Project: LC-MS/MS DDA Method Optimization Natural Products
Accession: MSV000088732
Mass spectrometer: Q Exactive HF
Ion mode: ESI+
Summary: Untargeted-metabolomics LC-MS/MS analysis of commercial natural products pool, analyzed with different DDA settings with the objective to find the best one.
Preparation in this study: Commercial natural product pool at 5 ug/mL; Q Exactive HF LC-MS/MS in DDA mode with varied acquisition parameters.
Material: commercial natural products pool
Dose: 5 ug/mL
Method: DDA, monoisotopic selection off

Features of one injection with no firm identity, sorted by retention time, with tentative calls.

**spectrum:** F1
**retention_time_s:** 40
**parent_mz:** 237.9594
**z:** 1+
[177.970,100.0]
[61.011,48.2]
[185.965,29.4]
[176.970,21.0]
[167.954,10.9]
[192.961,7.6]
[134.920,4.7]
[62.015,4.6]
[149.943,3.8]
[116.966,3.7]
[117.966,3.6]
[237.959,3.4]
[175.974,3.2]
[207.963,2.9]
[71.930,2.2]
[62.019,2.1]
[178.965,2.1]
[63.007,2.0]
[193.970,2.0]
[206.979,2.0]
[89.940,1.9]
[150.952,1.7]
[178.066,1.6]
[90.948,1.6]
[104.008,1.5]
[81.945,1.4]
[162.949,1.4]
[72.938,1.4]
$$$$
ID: Reads as inorganic or metal-containing ion. (p = 0.65)

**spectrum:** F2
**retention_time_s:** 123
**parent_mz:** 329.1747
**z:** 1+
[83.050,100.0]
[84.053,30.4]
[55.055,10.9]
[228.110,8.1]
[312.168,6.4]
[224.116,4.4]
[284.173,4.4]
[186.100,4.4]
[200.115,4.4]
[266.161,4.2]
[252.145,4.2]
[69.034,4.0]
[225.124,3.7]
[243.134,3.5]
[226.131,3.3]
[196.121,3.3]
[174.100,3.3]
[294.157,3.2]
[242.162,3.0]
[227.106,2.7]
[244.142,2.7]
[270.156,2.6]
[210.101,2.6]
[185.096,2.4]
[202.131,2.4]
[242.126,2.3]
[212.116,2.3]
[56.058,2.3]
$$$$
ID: C20H25O4+; most likely C20H24O4 as [M+H]+. No structure assigned. (p = 0.77).
Annotated peaks: m/z 55.055 C4H7+ | m/z 69.034 C4H5O+ | m/z 83.050 C5H7O+

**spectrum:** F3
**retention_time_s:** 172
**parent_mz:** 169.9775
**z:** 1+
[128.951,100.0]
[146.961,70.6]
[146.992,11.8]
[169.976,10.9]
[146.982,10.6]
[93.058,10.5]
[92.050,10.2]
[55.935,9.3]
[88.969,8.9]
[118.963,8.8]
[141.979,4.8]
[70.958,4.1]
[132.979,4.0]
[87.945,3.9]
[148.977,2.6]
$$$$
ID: Reads as inorganic or metal-containing ion. (p = 0.80)

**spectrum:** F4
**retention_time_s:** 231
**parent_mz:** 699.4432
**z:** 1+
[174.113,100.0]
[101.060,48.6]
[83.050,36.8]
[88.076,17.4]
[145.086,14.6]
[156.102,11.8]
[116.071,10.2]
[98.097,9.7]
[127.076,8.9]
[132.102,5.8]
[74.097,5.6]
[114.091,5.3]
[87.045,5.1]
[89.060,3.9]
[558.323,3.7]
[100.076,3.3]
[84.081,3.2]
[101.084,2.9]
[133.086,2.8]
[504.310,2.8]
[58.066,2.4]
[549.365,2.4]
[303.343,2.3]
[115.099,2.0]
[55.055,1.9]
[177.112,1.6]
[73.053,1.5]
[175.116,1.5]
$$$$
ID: [M+H]+ of C36H62N2O11; best candidate, uncertain: COC1C(O)CC(=O)OC(C)CC=CC=CC(OC2CCC(N(C)C)C(C)O2)C(C)CC(CC=O)C1OC1OC(C)C(O)C(N(C)C)C1O. (p = 0.55).
Candidates for C36H62N2O11 [M+H]+, with the chance of each: COC1C(O)CC(=O)OC(C)CC=CC=CC(OC2CCC(N(C)C)C(C)O2)C(C)CC(CC=O)C1OC1OC(C)C(O)C(N(C)C)C1O: 55% | other: 45%
Annotated peaks: m/z 74.097 C4H12N+ | m/z 83.050 C5H7O+ | m/z 87.045 C4H7O2+ | m/z 88.076 C4H10NO+ | m/z 98.097 C6H12N+ | m/z 101.060 C5H9O2+ | m/z 114.091 C6H12NO+ | m/z 116.071 C5H10NO2+ | m/z 127.076 C7H11O2+ | m/z 132.102 C6H14NO2+ | m/z 145.086 C7H13O3+ | m/z 156.102 C8H14NO2+ | m/z 174.113 C8H16NO3+

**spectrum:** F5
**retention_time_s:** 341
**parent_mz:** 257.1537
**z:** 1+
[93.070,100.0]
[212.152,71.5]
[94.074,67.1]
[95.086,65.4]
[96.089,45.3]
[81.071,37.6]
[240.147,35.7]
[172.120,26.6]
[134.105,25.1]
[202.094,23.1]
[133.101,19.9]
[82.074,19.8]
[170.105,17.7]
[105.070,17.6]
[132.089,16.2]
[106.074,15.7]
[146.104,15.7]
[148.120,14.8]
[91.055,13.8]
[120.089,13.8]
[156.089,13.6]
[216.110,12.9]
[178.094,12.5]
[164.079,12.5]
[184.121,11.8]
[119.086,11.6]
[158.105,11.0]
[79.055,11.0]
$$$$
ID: Ion formula C17H21O2+; adduct and structure open. This scan alone may not settle the call. Much of the strong signal is not assigned to this ion.

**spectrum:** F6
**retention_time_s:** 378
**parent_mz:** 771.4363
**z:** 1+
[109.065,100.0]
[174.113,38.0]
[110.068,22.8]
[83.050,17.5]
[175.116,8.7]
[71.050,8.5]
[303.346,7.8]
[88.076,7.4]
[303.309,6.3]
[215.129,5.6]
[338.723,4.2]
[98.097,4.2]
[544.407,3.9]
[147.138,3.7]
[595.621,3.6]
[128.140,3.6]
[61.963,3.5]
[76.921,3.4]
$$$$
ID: C39H64NO14+; most likely C39H63NO14 as [M+H]+. No structure assigned. The selected precursor is its M+1 isotope peak. (p = 0.89)

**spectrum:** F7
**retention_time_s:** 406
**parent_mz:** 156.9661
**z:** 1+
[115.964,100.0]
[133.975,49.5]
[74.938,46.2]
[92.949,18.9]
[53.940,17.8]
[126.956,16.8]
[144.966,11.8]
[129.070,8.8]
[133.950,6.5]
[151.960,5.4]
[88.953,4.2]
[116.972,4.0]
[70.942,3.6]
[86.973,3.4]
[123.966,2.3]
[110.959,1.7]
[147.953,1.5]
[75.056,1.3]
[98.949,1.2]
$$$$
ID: Reads as inorganic or metal-containing ion. (p = 0.80)

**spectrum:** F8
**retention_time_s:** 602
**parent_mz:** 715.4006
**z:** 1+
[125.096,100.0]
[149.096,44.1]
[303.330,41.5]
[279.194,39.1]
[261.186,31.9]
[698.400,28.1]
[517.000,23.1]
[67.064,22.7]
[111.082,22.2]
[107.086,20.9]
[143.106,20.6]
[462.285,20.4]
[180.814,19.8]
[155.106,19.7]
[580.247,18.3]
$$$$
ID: By mass alone: 149.096 C10H13O+, 125.096 C8H13O+, 107.086 C8H11+.

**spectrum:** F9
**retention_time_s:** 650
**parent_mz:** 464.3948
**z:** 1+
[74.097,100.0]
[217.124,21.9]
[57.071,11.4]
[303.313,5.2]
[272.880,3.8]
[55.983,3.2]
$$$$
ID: Ion formula probably C25H54NO6+. This ion alone may not settle the call. (p = 0.88).
Annotated peaks: m/z 57.071 C4H9+ | m/z 74.097 C4H12N+

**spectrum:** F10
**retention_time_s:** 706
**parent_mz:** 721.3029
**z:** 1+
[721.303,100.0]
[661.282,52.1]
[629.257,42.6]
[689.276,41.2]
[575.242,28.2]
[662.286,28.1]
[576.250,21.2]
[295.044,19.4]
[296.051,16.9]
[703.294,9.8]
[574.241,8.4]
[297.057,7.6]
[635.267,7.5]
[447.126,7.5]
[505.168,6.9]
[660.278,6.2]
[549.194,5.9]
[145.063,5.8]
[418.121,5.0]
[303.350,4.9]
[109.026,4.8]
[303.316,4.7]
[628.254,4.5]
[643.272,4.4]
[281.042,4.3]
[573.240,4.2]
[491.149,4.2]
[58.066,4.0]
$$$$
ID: Neutral losses: H2O to 703.294, CH4O to 689.276, C2H4O2 to 661.282.
